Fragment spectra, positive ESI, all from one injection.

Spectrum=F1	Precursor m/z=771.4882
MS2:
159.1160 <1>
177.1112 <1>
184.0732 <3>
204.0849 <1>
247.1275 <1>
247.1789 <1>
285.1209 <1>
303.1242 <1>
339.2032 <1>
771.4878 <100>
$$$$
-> Tentatively the lipid PS 34:5 (C40H68NO10P, [M+NH4]+). Estimated probability 0.52. RT = 6.5 min.
Fragment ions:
159.1160 C12H15+
184.0732 C5H15NO4P+
247.1275 C10H19N2O5+
285.1209 C9H22N2O6P+
771.4878 C40H72N2O10P+ precursor

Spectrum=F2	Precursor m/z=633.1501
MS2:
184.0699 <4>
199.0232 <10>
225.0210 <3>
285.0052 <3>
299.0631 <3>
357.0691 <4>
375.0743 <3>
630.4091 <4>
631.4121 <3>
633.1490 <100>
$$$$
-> Reads as siloxane background ion. This scan alone may not settle the call. Estimated probability 0.93. RT = 8.1 min

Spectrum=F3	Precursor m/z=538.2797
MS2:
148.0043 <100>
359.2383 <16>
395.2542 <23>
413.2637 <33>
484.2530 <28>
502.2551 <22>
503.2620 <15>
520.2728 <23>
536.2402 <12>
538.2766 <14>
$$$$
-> Likely Taurocholic acid, CC(CCC(=O)NCCS(=O)(=O)O)C1CCC2C3C(O)CC4CC(O)CCC4(C)C3CC(O)C12C or a close isomer (C26H45NO7S, [M+Na]+). Class: Steroids and steroid derivatives. Estimated probability 0.84. RT = 4.3 min.
Fragment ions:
148.0043 C2H7NNaO3S+
520.2728 C26H43NNaO6S+ (H2O lost)
538.2766 C26H45NNaO7S+ precursor
Ranked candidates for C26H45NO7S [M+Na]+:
CC(CCC(=O)NCCS(=O)(=O)O)C1CCC2C3(O)CCC4CC(O)CCC4(C)C3CC(O)C12C (0.08)
CC(CCC(=O)NCCS(=O)(=O)O)C1CCC2C3C(O)CC4CC(O)CCC4(C)C3(O)CCC12C (0.06)
Taurocholic acid, CC(CCC(=O)NCCS(=O)(=O)O)C1CCC2C3C(O)CC4CC(O)CCC4(C)C3CC(O)C12C (0.05)
something else (0.81)

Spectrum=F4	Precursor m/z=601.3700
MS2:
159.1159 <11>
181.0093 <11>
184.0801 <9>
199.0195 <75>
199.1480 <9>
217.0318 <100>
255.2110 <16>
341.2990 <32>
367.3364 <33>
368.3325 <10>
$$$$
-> Ion formula probably C33H54NaO8+. Estimated probability 0.80. RT = 6.6 min.
Fragment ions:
159.1159 C12H15+
199.1480 C15H19+
217.0318 C6H10NaO7+
255.2110 C19H27+
367.3364 C27H43+

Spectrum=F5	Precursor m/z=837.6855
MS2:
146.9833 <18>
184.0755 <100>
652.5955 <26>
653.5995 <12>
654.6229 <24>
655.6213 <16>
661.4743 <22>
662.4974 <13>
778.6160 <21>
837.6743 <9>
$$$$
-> Tentatively the lipid SM 44:4;O2 (C49H93N2O6P, [M+H]+). Estimated probability 0.56. RT = 8.7 min.
Fragment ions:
146.9833 C4H4O4P+
184.0755 C12H10NO+
778.6160 C46H85NO6P+ (C3H9N lost)

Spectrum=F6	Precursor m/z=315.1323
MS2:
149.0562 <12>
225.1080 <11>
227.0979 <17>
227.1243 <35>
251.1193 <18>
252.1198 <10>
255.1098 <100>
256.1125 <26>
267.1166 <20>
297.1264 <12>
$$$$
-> Ion formula probably C17H19N2O4+. This scan alone may not settle the call. Much of the strong signal is not assigned to this ion. RT = 2.6 min

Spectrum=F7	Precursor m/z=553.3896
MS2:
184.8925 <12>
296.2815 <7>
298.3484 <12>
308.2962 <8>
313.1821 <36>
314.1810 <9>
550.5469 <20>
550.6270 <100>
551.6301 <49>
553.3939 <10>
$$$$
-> Ion formula probably C30H58NaO5S+. This scan alone may not settle the call. Much of the strong signal is not assigned to this ion. RT = 9.0 min

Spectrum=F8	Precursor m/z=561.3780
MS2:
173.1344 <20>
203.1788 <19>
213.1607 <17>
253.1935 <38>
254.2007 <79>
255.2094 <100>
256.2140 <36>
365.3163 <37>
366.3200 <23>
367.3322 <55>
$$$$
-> Ion formula C33H53O7+; adduct and structure open. This scan alone may not settle the call. Much of the strong signal is not assigned to this ion. RT = 5.7 min

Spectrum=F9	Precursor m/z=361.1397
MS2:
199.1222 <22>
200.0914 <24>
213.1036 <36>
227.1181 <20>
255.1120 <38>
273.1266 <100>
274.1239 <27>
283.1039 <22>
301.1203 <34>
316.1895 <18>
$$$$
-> Ion C18H21N2O6+, likely [M+H]+ of C18H20N2O6; structure open. This scan alone may not settle the call. Estimated probability 0.75. RT = 3.1 min.
Fragment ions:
199.1222 C13H15N2+
200.0914 C9H14NO4+
213.1036 C13H13N2O+
227.1181 C14H15N2O+
255.1120 C15H15N2O2+
283.1039 C13H17NO6+•
301.1203 C16H17N2O4+ (C2H4O2 lost)

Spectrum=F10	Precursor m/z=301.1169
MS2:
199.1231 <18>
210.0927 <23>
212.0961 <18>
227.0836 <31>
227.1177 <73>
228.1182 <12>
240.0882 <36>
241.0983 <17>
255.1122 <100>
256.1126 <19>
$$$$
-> Ion C16H17N2O4+, likely [M+H]+ of C16H16N2O4; structure open. Estimated probability 0.82. RT = 3.6 min.
Fragment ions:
199.1231 C13H15N2+
210.0927 C14H12NO+ (C2H5NO3 lost)
227.1177 C14H15N2O+ (C2H2O3 lost)
240.0882 C14H12N2O2+•
241.0983 C14H13N2O2+ (C2H4O2 lost)
255.1122 C15H15N2O2+ (CH2O2 lost)

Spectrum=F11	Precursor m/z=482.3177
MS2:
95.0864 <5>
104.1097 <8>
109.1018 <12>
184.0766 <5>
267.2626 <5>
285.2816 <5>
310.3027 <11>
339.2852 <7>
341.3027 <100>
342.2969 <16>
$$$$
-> Small ions: 109.1018 C8H13+, 95.0864 C7H11+. No confident formula. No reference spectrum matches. RT = 6.2 min

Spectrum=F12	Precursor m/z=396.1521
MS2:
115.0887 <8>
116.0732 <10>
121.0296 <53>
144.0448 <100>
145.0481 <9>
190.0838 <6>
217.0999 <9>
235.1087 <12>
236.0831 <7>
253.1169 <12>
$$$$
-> Ion formula probably C19H21F3N3O3+. Estimated probability 0.66. RT = 3.5 min.
Fragment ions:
121.0296 C4H6FO3+
190.0838 C9H11F3N+
217.0999 C17H13+
235.1087 C12H15N2O3+
253.1169 C10H16F3N2O2+

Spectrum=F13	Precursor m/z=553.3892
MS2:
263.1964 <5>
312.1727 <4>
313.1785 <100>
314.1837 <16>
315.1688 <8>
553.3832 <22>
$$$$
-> Ion formula C30H58NaO5S+; adduct and structure open. This ion alone may not settle the call. RT = 8.8 min

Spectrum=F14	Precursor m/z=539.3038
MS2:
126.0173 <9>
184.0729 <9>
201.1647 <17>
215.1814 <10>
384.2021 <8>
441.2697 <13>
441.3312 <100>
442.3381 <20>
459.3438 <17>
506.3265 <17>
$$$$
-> Ion C27H48NaO7S+, likely [M+Na]+ of C27H48O7S; structure open. Class: Steroids and steroid derivatives. This scan alone may not settle the call. Estimated probability 0.80. RT = 5.5 min.
Fragment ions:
201.1647 C15H21+
441.2697 C24H41O5S+ (C3H7NaO2 lost)
441.3312 C27H46NaO3+ (H2O4S lost)
459.3438 C27H48NaO4+ (SO3 lost)

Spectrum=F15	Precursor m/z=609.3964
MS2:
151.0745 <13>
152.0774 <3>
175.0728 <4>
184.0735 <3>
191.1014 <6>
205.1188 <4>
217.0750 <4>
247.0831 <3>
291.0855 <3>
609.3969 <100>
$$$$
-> Ion formula probably C34H57O9+. This scan alone may not settle the call. RT = 6.7 min

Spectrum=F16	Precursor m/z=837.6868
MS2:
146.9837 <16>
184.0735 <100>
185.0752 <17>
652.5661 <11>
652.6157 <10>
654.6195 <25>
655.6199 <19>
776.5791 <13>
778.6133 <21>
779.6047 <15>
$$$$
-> Ion formula probably C47H95N2NaO6P+. Estimated probability 0.74. RT = 8.6 min.
Fragment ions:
146.9837 C4H4O4P+
652.5661 C36H79NO6P+
778.6133 C44H86NNaO6P+ (C3H9N lost)
779.6047 C43H85N2NaO6P+ (C4H10 lost)

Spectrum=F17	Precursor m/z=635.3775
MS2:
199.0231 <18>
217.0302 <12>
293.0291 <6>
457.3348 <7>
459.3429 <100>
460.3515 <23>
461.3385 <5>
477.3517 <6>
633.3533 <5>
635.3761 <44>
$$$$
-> Ion C33H56NaO10+, likely [M+Na]+ of C33H56O10; structure open. Class: Steroids and steroid derivatives. Estimated probability 0.87. RT = 5.1 min.
Fragment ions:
199.0231 C8H7O6+
459.3429 C27H48NaO4+
635.3761 C33H56NaO10+ precursor
Ranked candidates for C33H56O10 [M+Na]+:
cholestane-3,7,12,25-tetrol-3-glucuronide, CC(CCCC(C)(C)O)C1CCC2C3C(O)CC4CC(OC5OC(C(=O)O)C(O)C(O)C5O)CCC4(C)C3CC(O)C12C (0.16)
CC(C)CC(CC(C)C1CCC2C3C(O)CC4CC(O)CCC4(C)C3CC(O)C12C)OC1OC(C(=O)O)C(O)C(O)C1O (0.03)
something else (0.81)

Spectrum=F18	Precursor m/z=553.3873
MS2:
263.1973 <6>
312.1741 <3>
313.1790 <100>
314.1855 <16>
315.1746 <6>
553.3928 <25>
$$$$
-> Ion C30H58NaO5S+, likely [M+Na]+ of C30H58O5S; structure open. Estimated probability 0.71. RT = 8.8 min.
Fragment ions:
263.1973 C15H28NaO2+
313.1790 C15H30NaO3S+
553.3928 C30H58NaO5S+ precursor
Ranked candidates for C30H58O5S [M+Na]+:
Didodecyl 3,3'-sulphinylbispropionate, CCCCCCCCCCCCOC(=O)CC[S+]([O-])CCC(=O)OCCCCCCCCCCCC (0.37)
something else (0.63)

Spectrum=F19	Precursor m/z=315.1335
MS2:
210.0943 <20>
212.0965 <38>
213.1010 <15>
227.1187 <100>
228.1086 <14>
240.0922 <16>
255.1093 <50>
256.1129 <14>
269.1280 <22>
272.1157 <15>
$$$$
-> Ion C17H19N2O4+, likely [M+H]+ of C17H18N2O4; structure open. Estimated probability 0.90. RT = 3.8 min.
Fragment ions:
227.1187 C14H15N2O+ (C3H4O3 lost)
269.1280 C16H17N2O2+ (CH2O2 lost)
272.1157 C15H16N2O3+•
Ranked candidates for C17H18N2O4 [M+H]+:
C=CC1=C(C)C(=O)NC1=Cc1[nH]c(C=O)c(CCC(=O)O)c1C (0.18)
C=CC1=C(C)C(=Cc2[nH]c(C=O)c(CCC(=O)O)c2C)NC1=O (0.09)
something else (0.73)

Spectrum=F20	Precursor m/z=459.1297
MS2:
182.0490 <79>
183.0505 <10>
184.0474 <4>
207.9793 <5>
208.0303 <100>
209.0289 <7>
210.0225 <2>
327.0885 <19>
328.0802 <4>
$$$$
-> Likely CSc1nc(NC(=O)NC(C(=O)O)C(C)O)c2ncn(C3OC(CO)C(O)C3O)c2n1 (C16H22N6O8S, [M+H]+). Class: Purine nucleosides. Estimated probability 0.73. RT = 2.8 min.
Fragment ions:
184.0474 C5H6N5O3+
209.0289 C6H9O8+
Ranked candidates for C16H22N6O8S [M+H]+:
CSc1nc(NC(=O)NC(C(=O)O)C(C)O)c2ncn(C3OC(CO)C(O)C3O)c2n1 (0.73)
something else (0.27)

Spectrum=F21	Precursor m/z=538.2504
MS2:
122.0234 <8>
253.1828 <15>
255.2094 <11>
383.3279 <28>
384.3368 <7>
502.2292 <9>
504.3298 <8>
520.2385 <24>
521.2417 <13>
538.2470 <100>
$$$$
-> Neutral losses: 2 H2O to 502.2292. No confident formula. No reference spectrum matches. RT = 4.8 min

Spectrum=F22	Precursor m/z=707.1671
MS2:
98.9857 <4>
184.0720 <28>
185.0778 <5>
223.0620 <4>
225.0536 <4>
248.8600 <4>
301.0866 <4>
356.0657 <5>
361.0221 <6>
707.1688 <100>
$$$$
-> Reads as siloxane background ion. This scan alone may not settle the call. Estimated probability 0.93. RT = 8.5 min

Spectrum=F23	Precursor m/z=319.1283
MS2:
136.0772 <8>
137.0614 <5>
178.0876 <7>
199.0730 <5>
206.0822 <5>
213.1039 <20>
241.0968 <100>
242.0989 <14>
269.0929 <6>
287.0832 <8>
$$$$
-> Ion C16H19N2O5+, likely [M+H]+ of C16H18N2O5; structure open. This scan alone may not settle the call. Estimated probability 0.73. RT = 3.9 min.
Fragment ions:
206.0822 C11H12NO3+
241.0968 C14H13N2O2+ (C2H6O3 lost)
269.0929 C15H13N2O3+ (CH6O2 lost)

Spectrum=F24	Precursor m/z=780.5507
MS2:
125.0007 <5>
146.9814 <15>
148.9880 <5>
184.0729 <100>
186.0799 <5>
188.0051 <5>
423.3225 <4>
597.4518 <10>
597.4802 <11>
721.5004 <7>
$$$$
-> Ion C44H79NO8P+, likely [M+H]+ of C44H78NO8P; structure open. Class: Glycerophospholipids. Estimated probability 0.85. RT = 7.7 min.
Fragment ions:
125.0007 C2H6O4P+
184.0729 C5H15NO4P+
423.3225 C22H48O5P+

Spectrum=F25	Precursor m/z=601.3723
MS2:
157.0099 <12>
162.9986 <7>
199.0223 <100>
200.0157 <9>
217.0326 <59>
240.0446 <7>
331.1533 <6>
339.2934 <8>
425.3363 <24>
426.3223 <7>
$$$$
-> Ion C33H54NaO8+, likely [M+Na]+ of C33H54O8; structure open. This scan alone may not settle the call. Estimated probability 0.73. RT = 6.2 min.
Fragment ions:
157.0099 C4H6NaO5+
199.0223 C6H8NaO6+
217.0326 C6H10NaO7+

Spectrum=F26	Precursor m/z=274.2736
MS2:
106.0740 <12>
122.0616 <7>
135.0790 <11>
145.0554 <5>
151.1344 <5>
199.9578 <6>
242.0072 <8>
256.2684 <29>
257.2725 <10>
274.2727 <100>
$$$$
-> Ion formula probably C16H36NO2+. RT = 4.8 min

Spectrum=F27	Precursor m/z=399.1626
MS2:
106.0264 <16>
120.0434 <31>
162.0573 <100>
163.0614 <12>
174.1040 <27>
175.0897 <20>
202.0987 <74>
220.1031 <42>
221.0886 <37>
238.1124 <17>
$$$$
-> Ion C20H23N4O5+, likely [M+H]+ of C20H22N4O5; structure open. Estimated probability 0.87. RT = 2.9 min.
Fragment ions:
120.0434 C5H4N4+•
174.1040 C12H14O+•
221.0886 C6H13N4O5+

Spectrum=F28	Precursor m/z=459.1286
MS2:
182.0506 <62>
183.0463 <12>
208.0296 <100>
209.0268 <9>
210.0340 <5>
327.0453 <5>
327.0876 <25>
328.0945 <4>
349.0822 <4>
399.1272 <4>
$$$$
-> Likely CSc1nc(NC(=O)NC(C(=O)O)C(C)O)c2ncn(C3OC(CO)C(O)C3O)c2n1 (C16H22N6O8S, [M+H]+). Class: Purine nucleosides. Estimated probability 0.72. RT = 2.8 min.
Fragment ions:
208.0296 C7H6N5OS+
327.0876 C11H15N6O4S+ from *n1cnc2c(NC(=O)NC(C(=O)O)C(C)O)nc(SC)nc21
Ranked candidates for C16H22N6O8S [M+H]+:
CSc1nc(NC(=O)NC(C(=O)O)C(C)O)c2ncn(C3OC(CO)C(O)C3O)c2n1 (0.72)
something else (0.28)

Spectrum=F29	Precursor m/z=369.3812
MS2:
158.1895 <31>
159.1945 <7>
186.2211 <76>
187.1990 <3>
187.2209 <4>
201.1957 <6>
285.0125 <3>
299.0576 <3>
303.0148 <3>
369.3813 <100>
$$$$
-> Ion formula probably C23H49N2O+. This scan alone may not settle the call. Estimated probability 0.59. RT = 8.2 min.
Fragment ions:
158.1895 C10H24N+
186.2211 C12H28N+
201.1957 C11H25N2O+
369.3813 C23H49N2O+ precursor
Ranked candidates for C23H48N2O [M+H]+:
1-decyl-3-dodecylurea, CCCCCCCCCCCCNC(=O)NCCCCCCCCCC (0.24)
1-octyl-3-tetradecylurea, CCCCCCCCCCCCCCNC(=O)NCCCCCCCC (0.13)
something else (0.63)

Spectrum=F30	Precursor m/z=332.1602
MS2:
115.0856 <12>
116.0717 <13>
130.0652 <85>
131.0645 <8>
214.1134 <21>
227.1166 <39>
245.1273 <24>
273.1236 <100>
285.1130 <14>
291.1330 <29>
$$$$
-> Candidate ion formulas, none certain: C17H22N3O4+ (74% of fragment height). Top candidate: [M+H]+ of C17H21N3O4. Assuming C17H22N3O4+: main product ions: 291.1330 C15H19N2O4+, 273.1236 C15H17N2O3+, 245.1273 C14H17N2O2+, 227.1166 C14H15N2O+, 130.0652 C9H8N+, 116.0717 C5H10NO2+, 115.0856 C5H11N2O+. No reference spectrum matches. RT = 3.0 min

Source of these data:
Source given for the study: animalia
Acquired on: maXis
Preparation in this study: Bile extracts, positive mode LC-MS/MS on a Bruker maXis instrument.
Method: positive mode LC-MS/MS, maXis
Material: bile
Dataset: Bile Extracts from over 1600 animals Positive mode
